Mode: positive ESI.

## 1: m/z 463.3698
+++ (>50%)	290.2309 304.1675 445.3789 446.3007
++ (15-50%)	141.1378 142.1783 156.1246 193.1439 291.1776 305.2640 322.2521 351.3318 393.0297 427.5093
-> Fragments with one fitting formula: 156.1246 C6H14N5+. Observed at 46.5 min.

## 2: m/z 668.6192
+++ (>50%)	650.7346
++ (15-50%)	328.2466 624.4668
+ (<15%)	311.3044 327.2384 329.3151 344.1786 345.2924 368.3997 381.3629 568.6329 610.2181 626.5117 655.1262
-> Ion formula probably C41H82NO5+. Observed at 58.0 min.

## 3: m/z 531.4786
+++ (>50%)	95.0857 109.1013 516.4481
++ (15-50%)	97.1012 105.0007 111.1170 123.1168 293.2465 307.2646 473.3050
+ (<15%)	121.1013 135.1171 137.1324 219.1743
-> Fragments with one fitting formula: 137.1324 C10H17+, 135.1171 C10H15+, 123.1168 C9H15+, 121.1013 C9H13+, 111.1170 C8H15+, 109.1013 C8H13+, 97.1012 C7H13+, 95.0857 C7H11+. Observed at 60.8 min.

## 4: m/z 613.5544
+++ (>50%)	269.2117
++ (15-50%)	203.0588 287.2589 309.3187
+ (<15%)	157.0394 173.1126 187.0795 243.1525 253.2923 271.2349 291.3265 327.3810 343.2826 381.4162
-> Tentative formulas, best first: C41H73O3+, score 0.09. Observed at 49.4 min.

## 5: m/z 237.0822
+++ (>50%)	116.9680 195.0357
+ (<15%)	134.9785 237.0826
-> Probably not a sample metabolite as such: calcium adduct ion, CaC8H21O3S+. Observed at 55.4 min.

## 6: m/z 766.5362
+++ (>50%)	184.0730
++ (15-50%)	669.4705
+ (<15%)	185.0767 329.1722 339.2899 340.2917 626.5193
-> Ion formula probably C43H77NO8P+. Likely class: Glycerophospholipids. Observed at 52.7 min.
Peak assignments: 184.0730 C5H15NO4P+; 329.1722 C13H30O7P+

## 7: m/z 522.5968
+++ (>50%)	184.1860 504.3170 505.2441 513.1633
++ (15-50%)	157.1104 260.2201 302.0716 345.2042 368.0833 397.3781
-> Ion formula probably C36H76N+. Some main peaks are unassigned, so the spectrum may be mixed. Observed at 60.6 min.

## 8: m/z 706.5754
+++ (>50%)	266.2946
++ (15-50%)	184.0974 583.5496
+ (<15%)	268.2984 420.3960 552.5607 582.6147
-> Ion formula probably C39H81NO7P+. A better scan would help confirm this. Observed at 54.0 min.

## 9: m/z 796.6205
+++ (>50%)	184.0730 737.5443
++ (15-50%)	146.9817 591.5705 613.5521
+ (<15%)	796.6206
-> Ion formula probably C44H88NNaO7P+. Likely class: Glycerophospholipids. Observed at 62.1 min.
Peak assignments: 146.9817 C2H5NaO4P+; 613.5521 C39H74NaO3+; 737.5443 C41H79NaO7P+ (loss of C3H9N); 796.6206 precursor

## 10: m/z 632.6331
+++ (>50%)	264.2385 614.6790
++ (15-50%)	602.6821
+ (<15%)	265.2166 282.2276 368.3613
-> Reads as inorganic or metal-containing ion. Observed at 61.2 min.

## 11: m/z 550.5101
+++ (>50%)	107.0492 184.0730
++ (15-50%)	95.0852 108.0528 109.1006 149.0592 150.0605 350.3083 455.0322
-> Fragments with one fitting formula: 109.1006 C8H13+, 107.0492 C7H7O+, 95.0852 C7H11+. Observed at 60.7 min.

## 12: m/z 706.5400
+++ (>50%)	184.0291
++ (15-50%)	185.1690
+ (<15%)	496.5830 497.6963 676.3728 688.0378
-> Ion formula probably C38H77NO8P+. Observed at 51.6 min.
Peak assignments: 184.0291 C8H9O3P+•

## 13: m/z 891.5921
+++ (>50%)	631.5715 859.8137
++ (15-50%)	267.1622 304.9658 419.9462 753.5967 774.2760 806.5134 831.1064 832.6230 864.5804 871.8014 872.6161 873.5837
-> Mass differences fit H2O to 873.5837, HCN to 864.5804. Observed at 50.5 min.

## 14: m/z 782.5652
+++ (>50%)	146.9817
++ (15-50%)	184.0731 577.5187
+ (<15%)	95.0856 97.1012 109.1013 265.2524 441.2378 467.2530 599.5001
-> Likely the lipid PC 34:1 (C42H82NO8P, [M+Na]+). Observed at 53.9 min.
Peak assignments: 95.0856 C7H11+; 109.1013 C8H13+; 146.9817 C2H5NaO4P+; 467.2530 C23H41NaO6P+; 599.5001 C37H68NaO4+

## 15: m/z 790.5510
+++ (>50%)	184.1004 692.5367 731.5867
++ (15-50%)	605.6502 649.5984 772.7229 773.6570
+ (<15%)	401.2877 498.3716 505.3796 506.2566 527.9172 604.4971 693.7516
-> Likely the lipid PS 36:2 (C42H78NO10P, [M+H]+). What was isolated is the M+2 isotope of that ion. Observed at 48.8 min.

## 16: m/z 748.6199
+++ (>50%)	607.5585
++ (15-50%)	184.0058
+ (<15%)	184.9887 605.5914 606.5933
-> Ion formula probably C42H87NO7P+. A better scan would help confirm this. Observed at 57.8 min.

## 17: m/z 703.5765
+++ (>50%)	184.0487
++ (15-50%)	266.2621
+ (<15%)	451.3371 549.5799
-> Ion formula probably C39H80N2O6P+. Observed at 51.3 min.

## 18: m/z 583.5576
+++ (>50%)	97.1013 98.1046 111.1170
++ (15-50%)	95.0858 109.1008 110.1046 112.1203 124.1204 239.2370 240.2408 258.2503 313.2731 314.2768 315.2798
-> Fragments with one fitting formula: 111.1170 C8H15+, 109.1008 C8H13+, 97.1013 C7H13+, 95.0858 C7H11+. Observed at 62.4 min.

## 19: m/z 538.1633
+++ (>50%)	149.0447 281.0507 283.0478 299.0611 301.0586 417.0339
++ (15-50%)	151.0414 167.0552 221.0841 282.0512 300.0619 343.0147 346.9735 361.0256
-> Fragments with one fitting formula: 149.0447 C5H9O5+. Observed at 53.8 min.

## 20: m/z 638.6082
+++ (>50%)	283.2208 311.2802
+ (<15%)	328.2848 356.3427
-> Ion formula probably C40H80NO4+. Observed at 59.2 min.

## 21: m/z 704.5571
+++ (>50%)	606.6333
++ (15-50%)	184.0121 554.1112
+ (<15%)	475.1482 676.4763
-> Ion formula probably C39H79NO7P+. A better scan would help confirm this. Some main peaks are unassigned, so the spectrum may be mixed. Observed at 54.0 min.

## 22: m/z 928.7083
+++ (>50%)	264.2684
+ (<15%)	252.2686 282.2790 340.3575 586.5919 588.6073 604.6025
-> A weak lead: Hex2Cer 40:1;O2, C52H99NO13, [M+H-H2O]+. Observed at 58.5 min.
Peak assignments: 252.2686 C17H34N+; 264.2684 C18H34N+; 282.2790 C18H36NO+; 586.5919 C40H76NO+; 588.6073 C40H78NO+; 604.6025 C40H78NO2+

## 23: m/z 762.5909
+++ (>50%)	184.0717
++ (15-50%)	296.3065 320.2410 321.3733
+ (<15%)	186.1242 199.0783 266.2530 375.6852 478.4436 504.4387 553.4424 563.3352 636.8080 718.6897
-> Ion formula probably C42H83NO8P+. What was isolated is the M+2 isotope of that ion. Observed at 57.0 min.

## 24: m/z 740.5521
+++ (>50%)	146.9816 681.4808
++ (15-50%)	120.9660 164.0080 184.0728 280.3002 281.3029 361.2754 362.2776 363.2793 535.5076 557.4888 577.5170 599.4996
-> No annotation. Observed at 55.5 min.

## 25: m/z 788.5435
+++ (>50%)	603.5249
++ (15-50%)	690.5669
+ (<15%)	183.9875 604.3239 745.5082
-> Ion C42H79NO10P+, likely [M+H]+ of C42H78NO10P; structure open. Likely class: Glycerophospholipids. Observed at 49.8 min.
Peak assignments: 604.3239 C29H51NO10P+; 690.5669 C42H76NO6+ (loss of H3PO4)

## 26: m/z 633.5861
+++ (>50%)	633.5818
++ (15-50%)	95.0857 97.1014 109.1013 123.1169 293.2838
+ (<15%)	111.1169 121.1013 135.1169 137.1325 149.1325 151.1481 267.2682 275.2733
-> Ion formula probably C41H77O4+. Observed at 53.3 min.
Peak assignments: 95.0857 C7H11+; 97.1014 C7H13+; 109.1013 C8H13+; 111.1169 C8H15+; 121.1013 C9H13+; 123.1169 C9H15+; 135.1169 C10H15+; 137.1325 C10H17+; 149.1325 C11H17+; 151.1481 C11H19+; 267.2682 C18H35O+; 275.2733 C20H35+; 293.2838 C20H37O+; 633.5818 precursor

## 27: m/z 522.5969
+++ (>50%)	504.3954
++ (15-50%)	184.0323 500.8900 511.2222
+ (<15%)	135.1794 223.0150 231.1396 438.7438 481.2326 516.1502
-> Ion formula probably C36H76N+. Observed at 58.7 min.

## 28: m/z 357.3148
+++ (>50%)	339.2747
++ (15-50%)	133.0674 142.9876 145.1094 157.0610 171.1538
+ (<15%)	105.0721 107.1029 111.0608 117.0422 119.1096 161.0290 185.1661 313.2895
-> Ion formula probably C25H41O+. A better scan would help confirm this. Some main peaks are unassigned, so the spectrum may be mixed. Observed at 47.6 min.

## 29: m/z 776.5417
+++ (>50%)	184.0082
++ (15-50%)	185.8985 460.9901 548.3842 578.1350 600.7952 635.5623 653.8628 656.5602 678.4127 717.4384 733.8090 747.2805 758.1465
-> Ion formula probably C41H79NO10P+. A better scan would help confirm this. Observed at 50.7 min.

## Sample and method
Species: Homo sapiens
MS platform: LTQ Orbitrap Velos
Preparation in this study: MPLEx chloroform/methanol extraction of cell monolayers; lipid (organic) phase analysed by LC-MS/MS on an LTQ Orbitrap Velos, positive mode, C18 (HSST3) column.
Sample metadata: method: lipidomics LC-MS/MS, positive mode, C18 column, LTQ Orbitrap Velos; treatment: mock infection; strain: Calu-3; time: 0 h; extract: MPLEx chloroform/methanol, organic phase (lipids); material: cultured lung cells, lipid extract
Study: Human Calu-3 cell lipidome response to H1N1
